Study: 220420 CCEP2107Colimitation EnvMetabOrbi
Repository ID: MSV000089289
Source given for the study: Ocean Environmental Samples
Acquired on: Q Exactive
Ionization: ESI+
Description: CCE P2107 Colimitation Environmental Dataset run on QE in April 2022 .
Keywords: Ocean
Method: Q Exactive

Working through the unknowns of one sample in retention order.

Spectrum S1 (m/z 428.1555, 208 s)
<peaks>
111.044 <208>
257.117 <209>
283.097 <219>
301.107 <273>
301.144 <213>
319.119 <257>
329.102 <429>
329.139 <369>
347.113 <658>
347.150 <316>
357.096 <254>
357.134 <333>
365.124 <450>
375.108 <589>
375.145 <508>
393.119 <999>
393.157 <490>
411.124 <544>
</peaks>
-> C19H26NO10+; most likely C19H22O10 as [M+NH4]+. No structure assigned.
Annotated peaks: 111.044: C6H7O2+; 257.117: C16H17O3+; 283.097: C17H15O4+; 301.107: C17H17O5+; 301.144: C18H21O4+; 319.119: C17H19O6+; 329.102: C18H17O6+ loss of CH9NO4; 347.113: C18H19O7+ loss of CH7NO3; 357.096: C19H17O7+ loss of H9NO3; 365.124: C18H21O8+ loss of CH5NO2; 375.108: C19H19O8+ loss of 2 H2O + NH3; 393.119: C19H21O9+ loss of H2O + NH3

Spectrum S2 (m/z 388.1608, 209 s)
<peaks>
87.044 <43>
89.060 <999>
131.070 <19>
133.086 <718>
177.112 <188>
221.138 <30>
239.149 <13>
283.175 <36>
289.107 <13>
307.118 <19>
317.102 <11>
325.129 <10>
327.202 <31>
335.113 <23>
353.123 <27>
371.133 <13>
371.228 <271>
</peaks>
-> C17H26NO9+; most likely C17H22O9 as [M+NH4]+. No structure assigned.
Annotated peaks: 87.044: C4H7O2+; 89.060: C4H9O2+; 177.112: C8H17O4+

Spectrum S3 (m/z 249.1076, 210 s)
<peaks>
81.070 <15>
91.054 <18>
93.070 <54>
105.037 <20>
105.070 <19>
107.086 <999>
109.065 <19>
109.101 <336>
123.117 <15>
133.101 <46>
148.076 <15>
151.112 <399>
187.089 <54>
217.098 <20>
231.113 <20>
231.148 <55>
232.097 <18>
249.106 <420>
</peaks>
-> Low-mass fragments fit 109.101 C8H13+, 107.086 C8H11+, 93.070 C7H9+.

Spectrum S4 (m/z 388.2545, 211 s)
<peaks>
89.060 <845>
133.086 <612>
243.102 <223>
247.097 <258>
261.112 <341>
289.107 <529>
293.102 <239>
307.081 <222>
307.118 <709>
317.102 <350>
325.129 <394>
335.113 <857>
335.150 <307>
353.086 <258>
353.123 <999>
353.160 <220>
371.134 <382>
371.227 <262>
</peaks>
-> Composition C16H38NO9+; not identified further. Much of the strong signal is not assigned to this ion.

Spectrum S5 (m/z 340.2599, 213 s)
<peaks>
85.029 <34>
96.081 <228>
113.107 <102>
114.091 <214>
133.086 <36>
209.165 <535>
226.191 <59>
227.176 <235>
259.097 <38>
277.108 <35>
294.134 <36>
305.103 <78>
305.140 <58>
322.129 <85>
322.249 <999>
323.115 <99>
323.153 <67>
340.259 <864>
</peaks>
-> Tentatively O=C1CCCCCNC(=O)CCCCCNC(=O)CCCCCN1 (C18H33N3O3, [M+H]+).
Annotated peaks: 96.081: C6H10N+; 113.107: C6H13N2+; 114.091: C6H12NO+; 209.165: C12H21N2O+; 226.191: C12H24N3O+; 227.176: C12H23N2O2+; 322.249: C18H32N3O2+ loss of H2O; 340.259: C18H34N3O3+ (precursor)
Chance of each structure: O=C1CCCCCNC(=O)CCCCCNC(=O)CCCCCN1 as [M+H]+ (0.68); 6-[6-(6-aminohexanoylamino)hexanoylamino]hexanoic acid, NCCCCCC(=O)NCCCCCC(=O)NCCCCCC(=O)O as [M+H-H2O]+ (0.03); something else (0.29)

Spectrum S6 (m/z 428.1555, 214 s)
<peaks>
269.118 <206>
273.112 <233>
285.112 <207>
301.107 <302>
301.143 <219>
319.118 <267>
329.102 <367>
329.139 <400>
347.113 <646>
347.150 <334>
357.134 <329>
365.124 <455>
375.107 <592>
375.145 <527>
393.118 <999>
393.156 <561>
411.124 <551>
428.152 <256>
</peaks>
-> C19H26NO10+; most likely C19H22O10 as [M+NH4]+. No structure assigned.
Annotated peaks: 269.118: C17H17O3+; 273.112: C16H17O4+; 285.112: C17H17O4+; 301.107: C17H17O5+; 301.143: C18H21O4+; 319.118: C17H19O6+; 329.102: C18H17O6+ loss of CH9NO4; 347.113: C18H19O7+ loss of CH7NO3; 365.124: C18H21O8+ loss of CH5NO2; 375.107: C19H19O8+ loss of 2 H2O + NH3; 393.118: C19H21O9+ loss of H2O + NH3; 428.152: C19H26NO10+ (precursor)

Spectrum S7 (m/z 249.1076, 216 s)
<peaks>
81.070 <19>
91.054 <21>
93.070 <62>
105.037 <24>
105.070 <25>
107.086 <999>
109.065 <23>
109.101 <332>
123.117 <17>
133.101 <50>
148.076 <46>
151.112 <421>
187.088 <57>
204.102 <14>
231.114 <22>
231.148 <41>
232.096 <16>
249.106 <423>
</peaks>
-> Low-mass fragments fit 109.101 C8H13+, 107.086 C8H11+, 93.070 C7H9+.

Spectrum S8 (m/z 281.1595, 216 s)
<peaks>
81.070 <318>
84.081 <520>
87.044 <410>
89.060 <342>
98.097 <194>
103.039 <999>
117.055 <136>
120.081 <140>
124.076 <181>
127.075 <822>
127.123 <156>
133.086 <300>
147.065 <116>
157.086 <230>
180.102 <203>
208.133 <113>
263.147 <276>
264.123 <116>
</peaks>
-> Low-mass fragments fit 147.065 C6H11O4+, 127.123 C7H15N2+, 124.076 C7H10NO+, 120.081 C8H10N+, 117.055 C5H9O3+, 103.039 C4H7O3+, 98.097 C6H12N+, 89.060 C4H9O2+, 87.044 C4H7O2+, 84.081 C5H10N+, 81.070 C6H9+.
